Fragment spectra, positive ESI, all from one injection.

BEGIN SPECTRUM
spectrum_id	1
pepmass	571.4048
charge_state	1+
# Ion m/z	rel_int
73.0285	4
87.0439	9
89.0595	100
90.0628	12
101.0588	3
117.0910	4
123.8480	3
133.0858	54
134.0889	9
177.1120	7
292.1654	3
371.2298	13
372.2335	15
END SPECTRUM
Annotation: Tentative composition C28H59O11+. This ion alone may not settle the call. Confidence 0.87. Retention 9.4 min.

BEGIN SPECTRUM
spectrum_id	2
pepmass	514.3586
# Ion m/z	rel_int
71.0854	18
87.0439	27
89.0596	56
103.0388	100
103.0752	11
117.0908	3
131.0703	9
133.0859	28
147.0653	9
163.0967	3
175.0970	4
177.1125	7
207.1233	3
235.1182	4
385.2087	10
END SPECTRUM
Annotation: Tentatively CCCCCCCCOCCOCCOCCOCCOCCOCCOCCOCC(=O)O (C24H48O10, [M+NH4]+). Likely class: Carboxylic acids and derivatives. Confidence 0.52. Retention 9.4 min.
Chance of each structure for C24H48O10 [M+NH4]+: 52% CCCCCCCCOCCOCCOCCOCCOCCOCCOCCOCC(=O)O | 48% other

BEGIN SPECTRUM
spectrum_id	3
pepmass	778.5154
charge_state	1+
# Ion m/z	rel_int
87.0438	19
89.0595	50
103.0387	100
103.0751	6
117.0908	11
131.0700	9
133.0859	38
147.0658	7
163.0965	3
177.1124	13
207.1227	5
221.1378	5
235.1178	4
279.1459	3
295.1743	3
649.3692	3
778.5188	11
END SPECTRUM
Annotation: Tentative composition C36H76NO16+. Confidence 0.51. Retention 9.4 min.

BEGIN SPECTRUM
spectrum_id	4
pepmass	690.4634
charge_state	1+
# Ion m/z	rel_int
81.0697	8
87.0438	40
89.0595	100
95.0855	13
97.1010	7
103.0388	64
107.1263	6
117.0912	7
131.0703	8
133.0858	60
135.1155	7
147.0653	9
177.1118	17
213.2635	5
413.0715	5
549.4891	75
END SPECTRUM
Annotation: Likely formula C32H64O14 ([M+NH4]+, ion C32H68NO14+). This scan alone may not settle the call. Confidence 0.91. Retention 9.4 min.

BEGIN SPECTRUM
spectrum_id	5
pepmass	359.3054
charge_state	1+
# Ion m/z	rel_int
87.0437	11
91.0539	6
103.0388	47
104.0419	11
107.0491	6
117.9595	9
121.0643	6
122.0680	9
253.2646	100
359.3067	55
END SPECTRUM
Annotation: The ion is C23H39N2O+. This scan alone may not settle the call. Retention 9.4 min.

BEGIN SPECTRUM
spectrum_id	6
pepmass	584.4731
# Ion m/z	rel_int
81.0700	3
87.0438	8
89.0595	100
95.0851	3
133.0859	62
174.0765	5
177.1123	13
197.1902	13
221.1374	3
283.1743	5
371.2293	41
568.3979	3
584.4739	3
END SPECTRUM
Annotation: Tentatively CCCCCCCCCCCCCCOCCOCCOCCOCCOCCOCCOCCOCCO or a related isomer (C30H62O9, [M+NH4]+). Likely class: Organooxygen compounds. Confidence 0.58. Retention 9.5 min.
Chance of each structure for C30H62O9 [M+NH4]+: 58% CCCCCCCCCCCCCCOCCOCCOCCOCCOCCOCCOCCOCCO | 42% other

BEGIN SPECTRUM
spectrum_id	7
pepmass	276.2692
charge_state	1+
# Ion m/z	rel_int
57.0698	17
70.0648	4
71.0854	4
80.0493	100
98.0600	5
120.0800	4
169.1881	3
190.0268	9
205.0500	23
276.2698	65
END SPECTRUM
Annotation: Tentatively 1-tetradecylpyridin-1-ium, CCCCCCCCCCCCCC[n+]1ccccc1 or a related isomer (C19H34N, [M]+). Likely class: Pyridines and derivatives. Confidence 0.52. Retention 9.5 min.
Chance of each structure for C19H34N [M]+: 52% 1-tetradecylpyridin-1-ium, CCCCCCCCCCCCCC[n+]1ccccc1 | 48% other

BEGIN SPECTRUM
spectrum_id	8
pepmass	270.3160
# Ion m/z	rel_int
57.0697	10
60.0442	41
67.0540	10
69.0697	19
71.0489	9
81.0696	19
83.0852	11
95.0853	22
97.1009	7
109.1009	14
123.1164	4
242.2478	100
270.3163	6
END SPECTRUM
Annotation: Tentative composition C18H40N+. This spectrum alone may not be enough to confirm it. Some main peaks are unassigned, so the spectrum may be mixed. Retention 9.5 min.

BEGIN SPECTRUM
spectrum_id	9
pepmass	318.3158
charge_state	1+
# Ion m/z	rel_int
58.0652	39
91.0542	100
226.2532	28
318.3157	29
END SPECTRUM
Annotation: Likely Benzalkonium, CCCCCCCCCCCCC[N+](C)(C)Cc1ccccc1 or a close isomer (C22H40N, [M]+). Likely class: Benzene and substituted derivatives. Confidence 0.79. Retention 9.6 min.
Chance of each structure for C22H40N [M]+: 79% Benzalkonium, CCCCCCCCCCCCC[N+](C)(C)Cc1ccccc1 | 21% other

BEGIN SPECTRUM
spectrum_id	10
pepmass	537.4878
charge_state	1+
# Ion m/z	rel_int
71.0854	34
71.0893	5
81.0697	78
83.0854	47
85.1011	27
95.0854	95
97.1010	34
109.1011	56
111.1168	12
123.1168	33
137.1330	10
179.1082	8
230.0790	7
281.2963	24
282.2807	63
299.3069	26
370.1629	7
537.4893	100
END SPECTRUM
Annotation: Low-mass fragments fit 123.1168 C9H15+, 109.1011 C8H13+, 97.1010 C7H13+, 95.0854 C7H11+, 85.1011 C6H13+, 83.0854 C6H11+, 81.0697 C6H9+, 71.0854 C5H11+. Retention 9.6 min.

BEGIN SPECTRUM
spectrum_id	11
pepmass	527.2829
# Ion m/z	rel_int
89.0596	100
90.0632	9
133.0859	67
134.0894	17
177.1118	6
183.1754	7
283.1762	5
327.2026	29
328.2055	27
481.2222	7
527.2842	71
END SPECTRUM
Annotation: Tentative composition C23H39N6O8+. This spectrum alone may not be enough to confirm it. Confidence 0.64. Retention 9.6 min.

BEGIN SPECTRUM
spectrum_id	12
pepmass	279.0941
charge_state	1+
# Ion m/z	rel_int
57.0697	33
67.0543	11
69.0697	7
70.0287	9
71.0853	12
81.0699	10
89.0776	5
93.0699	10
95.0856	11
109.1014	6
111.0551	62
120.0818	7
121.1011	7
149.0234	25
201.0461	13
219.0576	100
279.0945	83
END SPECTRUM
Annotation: Losses from the precursor: C6H6 to 201.0461. Tentative composition C18H16OP+. This scan alone may not settle the call. Retention 9.6 min.

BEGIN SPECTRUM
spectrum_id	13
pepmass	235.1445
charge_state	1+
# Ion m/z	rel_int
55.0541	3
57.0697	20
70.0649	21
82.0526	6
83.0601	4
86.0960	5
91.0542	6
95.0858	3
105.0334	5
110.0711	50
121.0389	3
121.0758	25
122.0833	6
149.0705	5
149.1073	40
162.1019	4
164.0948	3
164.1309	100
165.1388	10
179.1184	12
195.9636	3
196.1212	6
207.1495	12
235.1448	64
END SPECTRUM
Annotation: Losses from the precursor: CO to 207.1495. Tentative composition C13H19N2O2+. Confidence 0.81. Retention 9.6 min.

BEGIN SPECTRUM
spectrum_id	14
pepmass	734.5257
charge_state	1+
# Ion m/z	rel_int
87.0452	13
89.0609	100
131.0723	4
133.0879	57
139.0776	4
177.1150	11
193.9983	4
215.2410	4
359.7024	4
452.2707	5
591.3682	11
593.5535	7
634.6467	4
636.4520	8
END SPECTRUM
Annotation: Tentative composition C35H76NO14+. This scan alone may not settle the call. Retention 9.7 min.

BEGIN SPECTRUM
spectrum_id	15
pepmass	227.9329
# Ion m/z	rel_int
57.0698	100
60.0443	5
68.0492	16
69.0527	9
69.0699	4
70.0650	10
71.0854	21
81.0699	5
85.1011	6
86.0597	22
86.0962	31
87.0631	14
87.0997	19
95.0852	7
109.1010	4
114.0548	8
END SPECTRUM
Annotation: No confident match or formula. Retention 9.8 min.

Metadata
Sample origin: Escherichia coli
MS platform: Orbitrap ID-X
Extract: butanol
Method: Orbitrap ID-X LC-MS/MS
Data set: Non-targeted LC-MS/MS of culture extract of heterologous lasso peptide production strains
